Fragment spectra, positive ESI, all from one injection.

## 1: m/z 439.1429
277.0894 48 C9H18NaO8+
278.0923 5
439.1420 100 precursor
ID: Ion C15H28NaO13+, likely [M+Na]+ of C15H28O13; structure open. Class: Glycerolipids. tR 0.7 min.

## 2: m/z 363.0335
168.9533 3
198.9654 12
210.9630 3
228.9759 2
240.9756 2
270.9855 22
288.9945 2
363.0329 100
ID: Likely inorganic or metal-containing ion. tR 0.7 min.

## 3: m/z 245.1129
148.0632 7
149.0704 14 C8H9N2O+
150.0781 54 C8H10N2O+•
151.0610 5
151.0850 17
152.0714 3
153.0648 18 C7H9N2O2+
155.0577 7
155.0807 23 C7H11N2O2+
157.0722 3
158.0810 4 C7H12NO3+
163.0861 14 C9H11N2O+
166.0729 7
167.0804 5 C8H11N2O2+
168.0644 8 C8H10NO3+
168.0894 14 C8H12N2O2+•
169.0729 10 C8H11NO3+•
169.0957 4
181.0589 3
183.0750 16 C8H11N2O3+
184.0836 42 C8H12N2O3+•
185.0902 11
186.0996 100
187.1022 7
199.0717 7
209.0914 6 C10H13N2O3+
230.0895 7
245.1146 7 precursor
ID: Likely Palythine, COC1=C(NCC(=O)O)CC(O)(CO)CC1=N (C10H16N2O5, [M+H]+). Class: Carboxylic acids and derivatives. tR 0.7 min.
Possible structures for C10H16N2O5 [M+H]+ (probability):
Palythine, COC1=C(NCC(=O)O)CC(O)(CO)CC1=N, p=79%
not listed, p=21%

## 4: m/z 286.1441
147.0424 10
150.0907 9 C9H12NO+
153.0696 18 C12H9+
154.0863 7 C8H12NO2+
155.0837 15
157.0678 14
160.0747 9 C10H10NO+
163.0646 8
164.0708 7 C9H10NO2+
165.0685 23 C13H9+
169.0656 8
171.0431 7 C11H7O2+
173.0581 17 C11H9O2+
173.0977 8
181.0640 12 C13H9O+
183.0805 33 C13H11O+
185.0597 29 C12H9O2+
186.0637 7
191.0846 7 C15H11+
193.0607 7
199.0739 13 C13H11O2+
201.0907 28 C13H13O2+
209.0606 8
211.0764 12
219.0796 8 C16H11O+
227.0710 11
229.0865 19
286.1428 100 precursor
ID: Ion C17H20NO3+, likely [M+H]+ of C17H19NO3; structure open. This scan alone may not settle the call. tR 1.3 min.

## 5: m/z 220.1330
145.0881 4
146.0584 5
146.0951 18 C10H12N+
147.0902 4
147.1025 3
148.0748 64 C9H10NO+
149.0809 9
150.0535 3 C8H8NO2+
151.0628 3
154.0501 7
158.0933 3
159.1033 3
160.1134 5
174.0896 2
176.1067 3 C11H14NO+
176.1433 5 C12H18N+
177.0769 13 C10H11NO2+•
178.0858 10 C10H12NO2+
179.0865 2
188.1057 2
190.0854 5 C11H12NO2+
192.1384 2
202.1218 3 C13H16NO+
204.1019 2
220.1327 100 precursor
ID: Ion C13H18NO2+, likely [M+H]+ of C13H17NO2; structure open. tR 1.7 min.

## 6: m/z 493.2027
145.0673 5
168.0655 100 C8H10NO3+
169.0690 4
186.0755 85 C8H12NO4+
187.0788 7
204.0862 62 C8H14NO5+
ID: Best ion formula, uncertain: C20H33N2O12+. tR 2.0 min.

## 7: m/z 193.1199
147.0529 4
147.0690 4
149.0695 23 C6H7N5+•
150.0769 100 C6H8N5+
151.0802 4
161.0692 11 C7H7N5+•
162.0764 7 C7H8N5+
162.0914 4
163.0721 6 C6H7N6+
164.0562 5
176.0932 3
177.0885 10 C7H9N6+
178.0952 21 C7H10N6+•
193.1191 26 precursor
ID: Ion C8H13N6+, likely [M+H]+ of C8H12N6; structure open. tR 2.0 min.

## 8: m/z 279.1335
146.0589 12 C9H8NO+
146.0973 11
147.0911 100 C9H11N2+
148.0939 13
150.0930 7
152.0699 10 C8H10NO2+
158.0585 8
158.0959 11 C11H12N+
160.0745 9 C10H10NO+
160.1107 21 C11H14N+
161.0826 12 C10H11NO+•
162.0898 9 C10H12NO+
164.1060 8 C10H14NO+
173.0825 10
174.0937 7
174.1255 8
188.0700 14 C11H10NO2+
189.0758 9
190.0835 8
190.1213 7 C12H16NO+
201.1016 13 C12H13N2O+
202.0869 14
203.1189 9
204.1004 8 C12H14NO2+
204.1386 14 C13H18NO+
205.1328 7 C12H17N2O+
207.1129 8 C11H15N2O2+
218.1187 15
ID: Best ion formula, uncertain: C14H19N2O4+. tR 2.4 min.
Possible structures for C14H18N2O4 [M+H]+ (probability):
alpha-ribazole, Cc1cc2ncn(C3OC(CO)C(O)C3O)c2cc1C, p=49%
not listed, p=51%

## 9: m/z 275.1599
145.0672 7
145.0862 4
146.0958 5 C10H12N+
147.0871 4
148.1106 5 C10H14N+
150.0901 3
150.1269 3
151.1209 4
152.1064 6 C9H14NO+
156.0647 36 C7H10NO3+
159.0857 3
164.1090 5
168.0654 4
170.0811 4 C8H12NO3+
170.1178 45 C9H16NO2+
171.1205 4
175.0891 4
183.1012 6 C10H15O3+
185.1046 3
188.1057 5
197.1273 13 C10H17N2O2+
198.1120 100 C10H16NO3+
199.1170 9
201.0996 3
211.1433 5 C11H19N2O2+
216.1031 4
238.1807 3
258.1350 4
ID: Likely CC(=O)NCCCCNC(CCCC(=O)O)C(=O)O or a close isomer (C12H22N2O5, [M+H]+). Class: Carboxylic acids and derivatives. tR 2.5 min.
Possible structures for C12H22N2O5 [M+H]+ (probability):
CC(=O)NCCCCNC(CCCC(=O)O)C(=O)O, p=45%
not listed, p=55%

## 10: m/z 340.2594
208.1803 3
209.1644 100 C12H21N2O+
210.1676 11
226.1904 16 C12H24N3O+
227.1748 35 C12H23N2O2+
228.1596 6 C12H22NO3+
228.1772 4
322.2488 21 C18H32N3O2+
323.2496 3
340.2596 18 precursor
ID: Tentatively O=C1CCCCCNC(=O)CCCCCNC(=O)CCCCCN1 (C18H33N3O3, [M+H]+). tR 2.8 min.
Possible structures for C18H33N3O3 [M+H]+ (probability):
O=C1CCCCCNC(=O)CCCCCNC(=O)CCCCCN1, p=62%
not listed, p=38%

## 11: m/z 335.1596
145.1004 5 C11H13+
148.0743 7 C9H10NO+
151.0745 7 C9H11O2+
159.1153 5 C12H15+
174.0911 10 C11H12NO+
175.0751 7 C11H11O2+
183.0907 5 C12H11N2+
191.0713 6
201.1017 14 C12H13N2O+
202.1090 25 C12H14N2O+•
209.0943 6 C15H13O+
212.1045 5
215.1172 11 C13H15N2O+
217.0955 8 C12H13N2O2+
221.0823 5
229.0969 81 C13H13N2O2+
230.1048 58 C13H14N2O2+•
231.1077 12
243.1123 13 C14H15N2O2+
271.1068 16 C15H15N2O3+
275.1393 9 C15H19N2O3+
276.1365 7
303.1331 100 C16H19N2O4+
304.1381 17
316.1299 5
317.1464 5
333.1812 5
335.1596 7 precursor
ID: Ion C17H23N2O5+, likely [M+H]+ of C17H22N2O5; structure open. tR 2.8 min.

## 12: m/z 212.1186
168.0791 12
195.0913 100 C13H11N2+
196.0779 3
196.0945 20
212.1184 12 precursor
ID: Ion C13H14N3+, likely [M+H]+ of C13H13N3; structure open. tR 3.1 min.
Possible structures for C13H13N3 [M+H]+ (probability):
1,1-diphenylguanidine, N=C(N)N(c1ccccc1)c1ccccc1, p=6%
Trp-P-1, Cc1c(N)nc(C)c2c1[nH]c1ccccc12, p=5%
not listed, p=89%

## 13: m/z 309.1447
145.1002 12 C11H13+
147.0811 19
147.1181 19
149.0956 15 C10H13O+
155.0855 14 C12H11+
157.0998 17 C12H13+
158.0959 15 C11H12N+
159.0797 11 C11H11O+
160.0802 16
161.0965 18 C11H13O+
162.0908 11 C10H12NO+
163.0758 18
164.0689 19
173.0961 15 C12H13O+
174.0890 17
175.0753 12 C11H11O2+
180.1014 27 C10H14NO2+
186.0907 100 C12H12NO+
187.0928 18
188.0676 12
188.1073 21 C12H14NO+
190.0852 12 C11H12NO2+
201.0901 12 C13H13O2+
208.1321 13 C12H18NO2+
218.1194 13
230.1158 14 C14H16NO2+
232.0966 28 C13H14NO3+
307.1635 13
ID: Best ion formula, uncertain: C15H21N2O5+. tR 3.2 min.

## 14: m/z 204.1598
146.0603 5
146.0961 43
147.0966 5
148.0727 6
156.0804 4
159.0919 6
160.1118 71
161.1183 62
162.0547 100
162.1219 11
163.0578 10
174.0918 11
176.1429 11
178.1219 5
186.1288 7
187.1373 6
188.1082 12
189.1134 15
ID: Low-mass fragments fit 146.0961 C10H12N+. tR 3.3 min.

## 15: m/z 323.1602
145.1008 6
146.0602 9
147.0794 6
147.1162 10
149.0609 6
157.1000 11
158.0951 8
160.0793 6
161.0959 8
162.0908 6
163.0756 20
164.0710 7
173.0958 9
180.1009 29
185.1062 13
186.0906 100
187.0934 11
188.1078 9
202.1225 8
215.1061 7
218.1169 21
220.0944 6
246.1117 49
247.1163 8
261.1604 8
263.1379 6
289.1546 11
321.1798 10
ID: Candidate ion formulas, none certain: C16H23N2O5+ (80% of fragment height). The first would be C16H22N2O5 as [M+H]+. Assuming C16H23N2O5+: fragments: 263.1379 C14H19N2O3+, 246.1117 C14H16NO3+, 218.1169 C13H16NO2+, 215.1061 C14H15O2+, 202.1225 C13H16NO+, 186.0906 C12H12NO+, 185.1062 C12H13N2+, 180.1009 C10H14NO2+, 173.0958 C12H13O+, 164.0710 C9H10NO2+, 163.0756 C10H11O2+, 162.0908 C10H12NO+, 161.0959 C11H13O+, 158.0951 C11H12N+, 157.1000 C12H13+, 147.1162 C11H15+, 147.0794 C10H11O+, 146.0602 C9H8NO+, 145.1008 C11H13+. tR 3.5 min.

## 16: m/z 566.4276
209.1648 12 C12H21N2O+
226.1899 4 C12H24N3O+
228.1590 2
322.2483 14 C18H32N3O2+
323.2519 4
339.2751 3
341.2429 3 C18H33N2O4+
435.3320 22 C24H43N4O3+
436.3336 4
452.3569 2
453.3426 8 C24H45N4O4+
548.4163 69 C30H54N5O4+
549.4198 19
550.4199 3
566.4269 100 precursor
ID: Ion C30H56N5O5+, likely [M+H]+ of C30H55N5O5; structure open. tR 3.7 min.
Possible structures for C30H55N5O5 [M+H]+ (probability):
O=C1CCCCCNC(=O)CCCCCNC(=O)CCCCCNC(=O)CCCCCNC(=O)CCCCCN1, p=45%
not listed, p=55%

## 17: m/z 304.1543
150.0908 26 C9H12NO+
182.1167 100 C10H16NO2+ (*C1CC2CCC(C1C(=O)OC)N2C)
183.1202 12
ID: Likely Cocaine, COC(=O)C1C(OC(=O)c2ccccc2)CC2CCC1N2C (C17H21NO4, [M+H]+). tR 3.8 min.
Possible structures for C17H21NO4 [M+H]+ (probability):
Cocaine, COC(=O)C1C(OC(=O)c2ccccc2)CC2CCC1N2C, p=80%
COC(=O)C1(OC(=O)c2ccccc2)CC2CCC(C1)N2C, p=4%
not listed, p=16%

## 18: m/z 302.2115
145.0639 5 C10H9O+
145.1009 4 C11H13+
147.0790 3
149.0588 7 C9H9O2+
154.0839 3
159.0784 3
161.0951 5 C11H13O+
163.0750 9 C10H11O2+
166.0857 4
175.0757 5 C11H11O2+
177.0549 4
201.1497 5
214.1584 100 C15H20N+
215.1619 9
228.1735 6 C16H22N+
229.1819 70 C16H23N+•
230.1848 7
286.0472 4
302.2111 60 precursor
ID: Best ion formula, uncertain: C19H28NO2+. tR 4.0 min.

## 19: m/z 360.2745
145.1006 5 C11H13+
147.0802 5 C10H11O+
147.1180 6
149.0954 8 C10H13O+
153.0549 7 C8H9O3+
154.1237 5
155.1053 26 C9H15O2+
158.1167 38 C8H16NO2+
159.1184 6
161.0593 13 C10H9O2+
161.0982 6
165.0556 5
169.0848 7 C9H13O3+
172.1328 100 C9H18NO2+
173.1188 7
177.0911 8 C11H13O2+
185.1340 5
189.0564 6
189.0897 8 C12H13O2+
190.1423 45 C9H20NO3+
191.0700 7
195.1009 7 C11H15O3+
199.1123 8
205.0830 6
207.0656 7
215.0674 6
221.0785 5
223.0965 6
ID: Ion C19H38NO5+, likely [M+H]+ of C19H37NO5; structure open. tR 5.5 min.

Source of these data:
Sample origin: Synechococcus sp.
Instrument: maXis
Method: positive mode, MS2, maXis
Material: seawater DOM plus 45 ug algae extract (high algae proportion)
Extract: PPL solid phase extract in 50% methanol
Study: DOM LCMS Interlab Ring Trial - Lab 10
MassIVE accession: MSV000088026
